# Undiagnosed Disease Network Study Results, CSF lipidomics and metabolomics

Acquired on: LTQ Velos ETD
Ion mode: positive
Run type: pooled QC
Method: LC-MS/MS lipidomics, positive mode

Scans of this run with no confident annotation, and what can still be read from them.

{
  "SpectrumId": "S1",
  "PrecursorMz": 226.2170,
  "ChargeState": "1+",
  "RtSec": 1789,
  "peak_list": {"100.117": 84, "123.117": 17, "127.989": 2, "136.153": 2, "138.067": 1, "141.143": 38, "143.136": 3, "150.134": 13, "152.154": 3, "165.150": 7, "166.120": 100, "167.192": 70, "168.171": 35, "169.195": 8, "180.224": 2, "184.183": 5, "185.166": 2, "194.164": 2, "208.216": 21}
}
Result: Tentative composition C14H28NO+. This scan alone may not settle the call.

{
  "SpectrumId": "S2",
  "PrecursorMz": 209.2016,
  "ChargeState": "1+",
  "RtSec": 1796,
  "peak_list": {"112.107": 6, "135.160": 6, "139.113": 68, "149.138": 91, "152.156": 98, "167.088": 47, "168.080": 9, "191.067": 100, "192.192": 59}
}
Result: The ion is C13H25N2+. This scan alone may not settle the call.

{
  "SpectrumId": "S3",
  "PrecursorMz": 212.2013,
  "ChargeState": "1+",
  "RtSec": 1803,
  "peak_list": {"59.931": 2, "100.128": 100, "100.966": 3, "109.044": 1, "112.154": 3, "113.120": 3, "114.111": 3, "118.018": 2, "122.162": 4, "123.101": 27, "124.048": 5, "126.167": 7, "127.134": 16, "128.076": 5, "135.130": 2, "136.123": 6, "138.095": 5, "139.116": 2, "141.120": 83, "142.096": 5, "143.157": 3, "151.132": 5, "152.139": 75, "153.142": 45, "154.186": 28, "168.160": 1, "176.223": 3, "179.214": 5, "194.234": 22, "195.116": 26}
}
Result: Tentative composition C13H26NO+.

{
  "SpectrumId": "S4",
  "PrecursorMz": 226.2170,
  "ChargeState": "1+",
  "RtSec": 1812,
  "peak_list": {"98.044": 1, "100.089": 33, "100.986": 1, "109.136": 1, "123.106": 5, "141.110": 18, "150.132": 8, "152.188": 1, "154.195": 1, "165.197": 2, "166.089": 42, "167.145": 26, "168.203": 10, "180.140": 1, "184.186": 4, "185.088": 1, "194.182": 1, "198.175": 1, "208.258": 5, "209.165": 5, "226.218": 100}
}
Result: Losses from the precursor: C3H9N to 167.145. Tentative composition C14H28NO+. This scan alone may not settle the call.

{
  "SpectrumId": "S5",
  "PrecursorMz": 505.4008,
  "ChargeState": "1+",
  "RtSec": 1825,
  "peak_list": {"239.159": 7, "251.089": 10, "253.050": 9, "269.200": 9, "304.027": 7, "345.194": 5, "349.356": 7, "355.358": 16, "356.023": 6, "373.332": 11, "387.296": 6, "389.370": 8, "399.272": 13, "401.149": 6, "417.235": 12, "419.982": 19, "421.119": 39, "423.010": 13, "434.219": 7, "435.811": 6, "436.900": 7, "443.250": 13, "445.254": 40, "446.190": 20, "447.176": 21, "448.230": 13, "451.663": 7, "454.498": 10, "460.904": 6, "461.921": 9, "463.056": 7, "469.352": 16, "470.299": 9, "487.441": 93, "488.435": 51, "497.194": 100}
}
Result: Tentative composition C30H53N2O4+. This scan alone may not settle the call.

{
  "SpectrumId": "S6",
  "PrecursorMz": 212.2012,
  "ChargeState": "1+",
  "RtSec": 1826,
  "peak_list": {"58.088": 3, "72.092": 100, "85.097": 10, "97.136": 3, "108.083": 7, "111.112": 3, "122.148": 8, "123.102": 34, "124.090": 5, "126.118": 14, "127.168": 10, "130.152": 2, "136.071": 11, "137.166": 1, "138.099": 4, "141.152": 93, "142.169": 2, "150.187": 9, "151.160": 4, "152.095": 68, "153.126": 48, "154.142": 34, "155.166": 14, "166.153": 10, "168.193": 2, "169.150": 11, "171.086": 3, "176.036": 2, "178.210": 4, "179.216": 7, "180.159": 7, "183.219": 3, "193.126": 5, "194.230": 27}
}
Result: Tentative composition C13H26NO+.

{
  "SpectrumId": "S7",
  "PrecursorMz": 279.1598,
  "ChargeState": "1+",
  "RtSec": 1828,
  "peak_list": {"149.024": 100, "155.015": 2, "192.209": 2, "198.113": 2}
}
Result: Ion C16H23O4+, likely [M+H]+ of C16H22O4; structure open. Class: Benzene and substituted derivatives.
Chance of each structure for C16H22O4 [M+H]+: Dibutyl phthalate, CCCCOC(=O)c1ccccc1C(=O)OCCCC 30%; Diisobutyl phthalate, CC(C)COC(=O)c1ccccc1C(=O)OCC(C)C 6%; Octyl hydrogen phthalate, CCCCCCCCOC(=O)c1ccccc1C(=O)O 6%; not listed 58%

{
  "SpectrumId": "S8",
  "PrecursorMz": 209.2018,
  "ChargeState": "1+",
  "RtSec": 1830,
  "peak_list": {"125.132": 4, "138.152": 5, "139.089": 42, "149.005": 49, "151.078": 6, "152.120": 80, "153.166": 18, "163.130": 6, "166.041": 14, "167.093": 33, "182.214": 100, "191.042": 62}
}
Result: Reads as siloxane background ion. This scan alone may not settle the call.

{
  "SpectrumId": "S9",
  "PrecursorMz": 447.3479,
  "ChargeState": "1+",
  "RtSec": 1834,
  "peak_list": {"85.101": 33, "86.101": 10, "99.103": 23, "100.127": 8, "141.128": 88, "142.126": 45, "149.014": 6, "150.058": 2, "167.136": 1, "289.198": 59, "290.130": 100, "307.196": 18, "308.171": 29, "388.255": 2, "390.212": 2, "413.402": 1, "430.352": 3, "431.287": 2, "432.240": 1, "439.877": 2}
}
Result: Tentative composition C28H47O4+. Some main peaks are unassigned, so the spectrum may be mixed.

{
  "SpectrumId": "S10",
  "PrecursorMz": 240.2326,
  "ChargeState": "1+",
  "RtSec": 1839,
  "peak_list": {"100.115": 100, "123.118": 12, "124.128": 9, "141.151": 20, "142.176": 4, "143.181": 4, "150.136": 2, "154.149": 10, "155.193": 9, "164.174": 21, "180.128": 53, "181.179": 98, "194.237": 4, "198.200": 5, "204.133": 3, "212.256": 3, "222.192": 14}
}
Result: Tentative composition C15H30NO+. This scan alone may not settle the call.

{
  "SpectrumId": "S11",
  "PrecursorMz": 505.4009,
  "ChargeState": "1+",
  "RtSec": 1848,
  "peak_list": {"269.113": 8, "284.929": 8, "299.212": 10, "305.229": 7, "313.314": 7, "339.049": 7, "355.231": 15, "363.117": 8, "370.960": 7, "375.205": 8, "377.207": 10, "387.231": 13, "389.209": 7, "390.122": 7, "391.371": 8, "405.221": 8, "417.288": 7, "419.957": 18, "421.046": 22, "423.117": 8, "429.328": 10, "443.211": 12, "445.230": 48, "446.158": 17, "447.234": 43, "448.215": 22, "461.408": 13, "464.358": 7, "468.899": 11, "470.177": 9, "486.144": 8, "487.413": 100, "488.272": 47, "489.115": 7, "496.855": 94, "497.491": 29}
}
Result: Tentative composition C30H53N2O4+. This scan alone may not settle the call.

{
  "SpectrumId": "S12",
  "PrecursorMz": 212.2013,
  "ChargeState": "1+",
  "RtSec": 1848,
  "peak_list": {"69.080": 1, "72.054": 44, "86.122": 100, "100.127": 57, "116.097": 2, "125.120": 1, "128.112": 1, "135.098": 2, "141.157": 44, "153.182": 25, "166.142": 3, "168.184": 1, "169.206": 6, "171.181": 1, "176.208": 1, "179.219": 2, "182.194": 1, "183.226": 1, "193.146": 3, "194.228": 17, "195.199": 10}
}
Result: Tentative composition C13H26NO+. This scan alone may not settle the call. Some main peaks are unassigned, so the spectrum may be mixed.

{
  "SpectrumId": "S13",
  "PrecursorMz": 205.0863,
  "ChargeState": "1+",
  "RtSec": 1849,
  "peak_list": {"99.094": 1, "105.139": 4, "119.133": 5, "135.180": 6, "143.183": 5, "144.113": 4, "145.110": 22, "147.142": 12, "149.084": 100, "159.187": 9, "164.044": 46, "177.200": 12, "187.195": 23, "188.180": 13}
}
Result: The ion is C12H13O3+. This scan alone may not settle the call. Some main peaks are unassigned, so the spectrum may be mixed.

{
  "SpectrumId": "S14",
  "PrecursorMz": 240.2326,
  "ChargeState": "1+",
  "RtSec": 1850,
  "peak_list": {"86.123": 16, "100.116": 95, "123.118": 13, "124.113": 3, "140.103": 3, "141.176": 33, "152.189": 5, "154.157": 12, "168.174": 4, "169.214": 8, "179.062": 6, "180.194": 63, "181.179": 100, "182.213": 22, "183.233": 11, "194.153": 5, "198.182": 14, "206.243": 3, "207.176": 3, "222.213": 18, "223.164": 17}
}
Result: Tentative composition C15H30NO+. This scan alone may not settle the call.

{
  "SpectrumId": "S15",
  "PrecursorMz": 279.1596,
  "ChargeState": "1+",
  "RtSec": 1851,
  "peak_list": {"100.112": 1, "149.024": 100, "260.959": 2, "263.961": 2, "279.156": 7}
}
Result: Ion C16H23O4+, likely [M+H]+ of C16H22O4; structure open.
Chance of each structure for C16H22O4 [M+H]+: Dibutyl phthalate, CCCCOC(=O)c1ccccc1C(=O)OCCCC 30%; Octyl hydrogen phthalate, CCCCCCCCOC(=O)c1ccccc1C(=O)O 8%; Diisobutyl phthalate, CC(C)COC(=O)c1ccccc1C(=O)OCC(C)C 7%; not listed 55%
